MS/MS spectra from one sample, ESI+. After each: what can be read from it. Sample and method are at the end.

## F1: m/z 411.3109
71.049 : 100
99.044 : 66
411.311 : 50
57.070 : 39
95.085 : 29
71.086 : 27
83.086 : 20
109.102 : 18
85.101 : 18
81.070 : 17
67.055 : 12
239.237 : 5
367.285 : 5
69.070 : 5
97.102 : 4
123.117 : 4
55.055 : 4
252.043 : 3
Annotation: Best ion formula, uncertain: C24H43O5+. RT 6.9 min.
Fragment ions: 411.311 = C24H43O5+ precursor | 367.285 = C22H39O4+ | 239.237 = C16H31O+ | 123.117 = C9H15+ | 109.102 = C8H13+ | 99.044 = C5H7O2+ | 97.102 = C7H13+ | 95.085 = C7H11+ | 85.101 = C6H13+ | 83.086 = C6H11+ | 81.070 = C6H9+ | 71.086 = C5H11+ | 71.049 = C4H7O+ | 69.070 = C5H9+ | 67.055 = C5H7+ | 57.070 = C4H9+

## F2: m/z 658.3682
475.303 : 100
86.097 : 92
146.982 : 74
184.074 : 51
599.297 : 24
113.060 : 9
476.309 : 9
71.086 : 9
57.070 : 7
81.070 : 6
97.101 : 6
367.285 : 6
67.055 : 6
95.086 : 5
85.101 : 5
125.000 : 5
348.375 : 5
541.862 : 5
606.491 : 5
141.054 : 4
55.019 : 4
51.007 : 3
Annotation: Best ion formula, uncertain: C31H58NNaO10P+. RT 6.9 min.
Fragment ions: 599.297 = C28H49NaO10P+ | 367.285 = C22H39O4+ | 146.982 = C2H5NaO4P+ | 141.054 = C7H9O3+ | 113.060 = C6H9O2+ | 97.101 = C7H13+ | 95.086 = C7H11+ | 86.097 = C5H12N+ | 85.101 = C6H13+ | 81.070 = C6H9+ | 71.086 = C5H11+ | 67.055 = C5H7+ | 57.070 = C4H9+

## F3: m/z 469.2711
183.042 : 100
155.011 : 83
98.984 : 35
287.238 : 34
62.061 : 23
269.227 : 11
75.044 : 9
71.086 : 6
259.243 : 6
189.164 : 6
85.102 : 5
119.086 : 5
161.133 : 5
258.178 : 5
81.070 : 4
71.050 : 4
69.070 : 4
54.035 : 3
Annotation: Best ion formula, uncertain: C25H42O6P+. Another ion of the same compound would help confirm this. (p = 0.70). RT 6.9 min.
Fragment ions: 287.238 = C20H31O+ | 269.227 = C20H29+ | 259.243 = C19H31+ | 189.164 = C14H21+ | 183.042 = C5H12O5P+ | 161.133 = C12H17+ | 155.011 = C3H8O5P+ | 119.086 = C9H11+ | 98.984 = H4O4P+ | 85.102 = C6H13+ | 81.070 = C6H9+ | 75.044 = C3H7O2+ | 71.086 = C5H11+ | 71.050 = C4H7O+

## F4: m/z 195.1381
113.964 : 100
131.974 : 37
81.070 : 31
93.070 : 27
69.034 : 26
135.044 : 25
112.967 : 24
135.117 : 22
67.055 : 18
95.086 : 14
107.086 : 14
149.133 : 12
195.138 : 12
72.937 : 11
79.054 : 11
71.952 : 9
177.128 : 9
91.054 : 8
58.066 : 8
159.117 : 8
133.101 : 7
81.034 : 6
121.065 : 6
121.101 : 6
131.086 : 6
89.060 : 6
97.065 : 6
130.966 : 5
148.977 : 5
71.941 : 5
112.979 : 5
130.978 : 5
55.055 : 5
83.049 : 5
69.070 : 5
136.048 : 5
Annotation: Composition C12H19O2+; not identified further. RT 7.0 min.

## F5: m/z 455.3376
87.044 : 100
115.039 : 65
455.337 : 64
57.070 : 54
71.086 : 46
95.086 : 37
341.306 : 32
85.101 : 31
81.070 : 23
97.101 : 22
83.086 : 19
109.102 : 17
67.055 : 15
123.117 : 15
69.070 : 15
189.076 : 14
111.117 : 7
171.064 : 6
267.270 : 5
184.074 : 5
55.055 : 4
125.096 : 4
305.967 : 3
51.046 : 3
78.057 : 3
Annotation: Best ion formula, uncertain: C26H47O6+. RT 7.0 min.
Fragment ions: 455.337 = C26H47O6+ precursor | 341.306 = C21H41O3+ | 189.076 = C8H13O5+ | 171.064 = C8H11O4+ | 123.117 = C9H15+ | 115.039 = C5H7O3+ | 111.117 = C8H15+ | 109.102 = C8H13+ | 97.101 = C7H13+ | 95.086 = C7H11+ | 87.044 = C4H7O2+ | 85.101 = C6H13+ | 83.086 = C6H11+ | 81.070 = C6H9+ | 71.086 = C5H11+ | 69.070 = C5H9+ | 67.055 = C5H7+ | 57.070 = C4H9+

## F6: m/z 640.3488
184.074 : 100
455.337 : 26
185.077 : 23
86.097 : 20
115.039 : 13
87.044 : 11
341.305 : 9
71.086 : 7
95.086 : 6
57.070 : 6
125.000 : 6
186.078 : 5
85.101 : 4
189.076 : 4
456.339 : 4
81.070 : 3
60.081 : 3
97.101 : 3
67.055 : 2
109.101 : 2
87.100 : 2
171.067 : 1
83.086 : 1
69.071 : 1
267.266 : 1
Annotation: Low-mass fragments fit 115.039 C5H7O3+, 95.086 C7H11+, 87.044 C4H7O2+, 86.097 C5H12N+, 71.086 C5H11+, 57.070 C4H9+. RT 7.0 min.

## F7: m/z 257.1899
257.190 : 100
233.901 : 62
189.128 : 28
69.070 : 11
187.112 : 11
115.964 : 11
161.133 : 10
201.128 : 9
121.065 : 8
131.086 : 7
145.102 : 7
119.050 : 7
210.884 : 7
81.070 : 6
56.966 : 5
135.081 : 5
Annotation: Composition C18H25O+; not identified further. (p = 0.99). RT 7.0 min.
Fragment ions: 257.190 = C18H25O+ precursor | 201.128 = C14H17O+ | 189.128 = C13H17O+ | 187.112 = C13H15O+ | 161.133 = C12H17+ | 145.102 = C11H13+ | 135.081 = C9H11O+ | 131.086 = C10H11+ | 121.065 = C8H9O+ | 119.050 = C8H7O+ | 81.070 = C6H9+ | 69.070 = C5H9+

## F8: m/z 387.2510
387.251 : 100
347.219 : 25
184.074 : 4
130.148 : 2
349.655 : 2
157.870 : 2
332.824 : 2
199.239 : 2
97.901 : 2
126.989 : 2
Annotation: Ion C22H36NaO4+, likely [M+Na]+ of C22H36O4; structure open. (p = 0.70). RT 7.0 min.
Fragment ions: 387.251 = C22H36NaO4+ precursor | 347.219 = C19H32NaO4+ | 184.074 = C9H12O4+•

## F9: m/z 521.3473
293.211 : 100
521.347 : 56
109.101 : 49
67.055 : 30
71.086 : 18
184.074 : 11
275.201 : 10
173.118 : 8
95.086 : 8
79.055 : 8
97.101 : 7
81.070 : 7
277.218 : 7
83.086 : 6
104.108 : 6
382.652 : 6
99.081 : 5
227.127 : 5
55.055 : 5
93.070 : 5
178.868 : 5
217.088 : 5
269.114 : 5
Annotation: Formula candidates: C30H49O7+ (score 0.84, explains 78%). Top candidate: [M+H]+ of C30H48O7. Assuming C30H49O7+: fragments: 293.211 C18H29O3+, 275.201 C18H27O2+, 227.127 C12H19O4+, 173.118 C9H17O3+, 109.101 C8H13+, 99.081 C6H11O+, 97.101 C7H13+, 95.086 C7H11+, 93.070 C7H9+, 83.086 C6H11+, 81.070 C6H9+, 79.055 C6H7+, 71.086 C5H11+, 67.055 C5H7+, 55.055 C4H7+. RT 7.0 min.

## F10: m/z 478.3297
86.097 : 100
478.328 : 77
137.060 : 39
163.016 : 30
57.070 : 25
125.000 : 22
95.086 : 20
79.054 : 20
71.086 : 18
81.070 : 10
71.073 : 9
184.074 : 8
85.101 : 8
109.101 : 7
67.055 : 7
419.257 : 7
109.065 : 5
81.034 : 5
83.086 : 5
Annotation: Probably LPC 16:0, C24H50NO7P, as [M+H-H2O]+. (p = 0.74). RT 7.0 min.
Fragment ions: 478.328 = C24H49NO6P+ precursor | 419.257 = C21H40O6P+ | 184.074 = C5H15NO4P+ | 163.016 = C5H8O4P+ | 137.060 = C8H9O2+ | 125.000 = C2H6O4P+ | 109.101 = C8H13+ | 109.065 = C7H9O+ | 95.086 = C7H11+ | 86.097 = C5H12N+ | 85.101 = C6H13+ | 83.086 = C6H11+ | 81.070 = C6H9+ | 81.034 = C5H5O+ | 79.054 = C6H7+ | 71.086 = C5H11+ | 67.055 = C5H7+ | 57.070 = C4H9+

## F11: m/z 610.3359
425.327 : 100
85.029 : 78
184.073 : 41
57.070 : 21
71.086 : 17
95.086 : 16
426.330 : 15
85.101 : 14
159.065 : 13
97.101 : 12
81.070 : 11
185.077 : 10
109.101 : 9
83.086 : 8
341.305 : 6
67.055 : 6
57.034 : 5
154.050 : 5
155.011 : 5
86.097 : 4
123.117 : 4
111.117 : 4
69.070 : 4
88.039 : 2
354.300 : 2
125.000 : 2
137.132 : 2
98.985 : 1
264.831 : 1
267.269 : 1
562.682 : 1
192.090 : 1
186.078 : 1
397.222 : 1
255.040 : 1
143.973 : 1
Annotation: Tentatively the lipid PS 22:1;O (C28H52NO11P, [M+H]+). (p = 0.85). RT 7.1 min.
Fragment ions: 425.327 = C25H45O5+ | 341.305 = C21H41O3+ | 184.073 = C5H15NO4P+ | 159.065 = C7H11O4+ | 155.011 = C3H8O5P+ | 154.050 = C7H8NO3+ | 123.117 = C9H15+ | 111.117 = C8H15+ | 109.101 = C8H13+ | 97.101 = C7H13+ | 95.086 = C7H11+ | 86.097 = C5H12N+ | 85.101 = C6H13+ | 85.029 = C4H5O2+ | 83.086 = C6H11+ | 81.070 = C6H9+ | 71.086 = C5H11+ | 67.055 = C5H7+ | 57.070 = C4H9+ | 57.034 = C3H5O+

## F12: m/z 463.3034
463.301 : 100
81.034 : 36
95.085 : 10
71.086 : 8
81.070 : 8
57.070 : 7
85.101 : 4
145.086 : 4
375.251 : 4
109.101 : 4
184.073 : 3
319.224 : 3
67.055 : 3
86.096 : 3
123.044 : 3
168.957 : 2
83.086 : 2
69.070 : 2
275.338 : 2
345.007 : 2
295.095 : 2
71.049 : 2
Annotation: Best ion formula, uncertain: C25H44NaO6+. Another ion of the same compound would help confirm this. (p = 0.56). RT 7.1 min.
Fragment ions: 463.301 = C25H44NaO6+ precursor | 375.251 = C21H36NaO4+ | 319.224 = C18H32NaO3+ | 145.086 = C7H13O3+ | 123.044 = C7H7O2+ | 109.101 = C8H13+ | 95.085 = C7H11+ | 85.101 = C6H13+ | 83.086 = C6H11+ | 81.070 = C6H9+ | 81.034 = C5H5O+ | 71.086 = C5H11+ | 71.049 = C4H7O+ | 69.070 = C5H9+ | 67.055 = C5H7+ | 57.070 = C4H9+

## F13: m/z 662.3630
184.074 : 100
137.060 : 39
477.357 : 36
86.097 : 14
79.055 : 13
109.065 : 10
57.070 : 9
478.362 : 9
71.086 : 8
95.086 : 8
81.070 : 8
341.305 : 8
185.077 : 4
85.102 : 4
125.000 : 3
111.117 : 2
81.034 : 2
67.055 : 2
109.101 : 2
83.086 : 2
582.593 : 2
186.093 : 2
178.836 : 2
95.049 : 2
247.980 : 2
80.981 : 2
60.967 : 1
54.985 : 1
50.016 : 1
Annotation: Tentatively the lipid PS 26:3;O (C32H56NO11P, [M+H]+). (p = 0.56). RT 7.1 min.
Fragment ions: 477.357 = C29H49O5+ | 341.305 = C21H41O3+ | 184.074 = C5H15NO4P+ | 137.060 = C8H9O2+ | 109.065 = C7H9O+ | 95.086 = C7H11+ | 86.097 = C5H12N+ | 81.070 = C6H9+ | 79.055 = C6H7+ | 71.086 = C5H11+ | 57.070 = C4H9+

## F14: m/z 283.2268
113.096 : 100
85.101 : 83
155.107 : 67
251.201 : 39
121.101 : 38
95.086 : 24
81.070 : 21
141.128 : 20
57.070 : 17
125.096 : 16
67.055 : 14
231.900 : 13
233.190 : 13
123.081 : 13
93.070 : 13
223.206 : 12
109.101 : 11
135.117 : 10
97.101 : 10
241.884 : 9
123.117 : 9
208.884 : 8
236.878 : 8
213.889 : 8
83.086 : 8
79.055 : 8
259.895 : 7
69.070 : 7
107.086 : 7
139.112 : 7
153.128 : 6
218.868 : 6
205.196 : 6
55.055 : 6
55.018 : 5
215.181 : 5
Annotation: Tentatively the lipid FA 16:2;O methyl ester (C17H30O3, [M+H]+). (p = 0.60). RT 7.1 min.
Fragment ions: 251.201 = C16H27O2+ | 233.190 = C16H25O+ | 223.206 = C15H27O+ | 205.196 = C15H25+ | 155.107 = C9H15O2+ | 153.128 = C10H17O+ | 141.128 = C9H17O+ | 139.112 = C9H15O+ | 135.117 = C10H15+ | 125.096 = C8H13O+ | 123.117 = C9H15+ | 123.081 = C8H11O+ | 121.101 = C9H13+ | 113.096 = C7H13O+ | 109.101 = C8H13+ | 107.086 = C8H11+ | 97.101 = C7H13+ | 95.086 = C7H11+ | 93.070 = C7H9+ | 85.101 = C6H13+ | 83.086 = C6H11+ | 81.070 = C6H9+ | 79.055 = C6H7+ | 69.070 = C5H9+ | 67.055 = C5H7+ | 57.070 = C4H9+ | 55.055 = C4H7+ | 55.018 = C3H3O+

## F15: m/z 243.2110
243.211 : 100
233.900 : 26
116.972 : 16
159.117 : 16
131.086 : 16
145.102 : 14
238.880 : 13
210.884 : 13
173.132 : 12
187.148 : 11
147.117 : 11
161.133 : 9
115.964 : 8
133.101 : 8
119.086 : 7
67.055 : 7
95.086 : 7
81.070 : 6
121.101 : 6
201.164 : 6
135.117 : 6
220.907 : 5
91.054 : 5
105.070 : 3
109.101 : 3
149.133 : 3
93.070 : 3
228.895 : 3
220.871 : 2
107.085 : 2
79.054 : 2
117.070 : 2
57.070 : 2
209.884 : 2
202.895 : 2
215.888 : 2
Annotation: Composition C18H27+; not identified further. This scan alone may not settle the call. (p = 0.91). RT 7.1 min.
Fragment ions: 243.211 = C18H27+ precursor | 201.164 = C15H21+ | 187.148 = C14H19+ | 173.132 = C13H17+ | 161.133 = C12H17+ | 159.117 = C12H15+ | 149.133 = C11H17+ | 147.117 = C11H15+ | 145.102 = C11H13+ | 135.117 = C10H15+ | 133.101 = C10H13+ | 131.086 = C10H11+ | 121.101 = C9H13+ | 119.086 = C9H11+ | 117.070 = C9H9+ | 109.101 = C8H13+ | 107.085 = C8H11+ | 105.070 = C8H9+ | 95.086 = C7H11+ | 93.070 = C7H9+ | 91.054 = C7H7+ | 81.070 = C6H9+ | 79.054 = C6H7+ | 67.055 = C5H7+ | 57.070 = C4H9+

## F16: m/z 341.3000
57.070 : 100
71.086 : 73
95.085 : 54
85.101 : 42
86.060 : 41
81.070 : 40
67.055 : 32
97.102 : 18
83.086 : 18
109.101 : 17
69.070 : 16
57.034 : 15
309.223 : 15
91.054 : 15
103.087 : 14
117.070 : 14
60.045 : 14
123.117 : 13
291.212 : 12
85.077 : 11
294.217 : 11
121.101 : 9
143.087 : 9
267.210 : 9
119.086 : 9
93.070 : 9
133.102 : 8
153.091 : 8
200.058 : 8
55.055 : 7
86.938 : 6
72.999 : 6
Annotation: Low-mass fragments fit 133.102 C10H13+, 123.117 C9H15+, 121.101 C9H13+, 119.086 C9H11+, 117.070 C9H9+, 109.101 C8H13+, 103.087 C4H11N2O+, 97.102 C7H13+, 95.085 C7H11+, 93.070 C7H9+, 91.054 C7H7+, 86.060 C4H8NO+, 85.101 C6H13+, 85.077 C4H9N2+, 83.086 C6H11+, 81.070 C6H9+, 71.086 C5H11+, 69.070 C5H9+, 67.055 C5H7+, 60.045 C2H6NO+, 57.070 C4H9+, 57.034 C3H5O+. RT 7.1 min.

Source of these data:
Source: Mus musculus
Mass spectrometer: Q Exactive
Preparation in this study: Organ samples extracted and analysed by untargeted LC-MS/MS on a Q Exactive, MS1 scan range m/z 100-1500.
Material: lung
Sex: female
Project: ABX 3D Mouse Plates 22-28
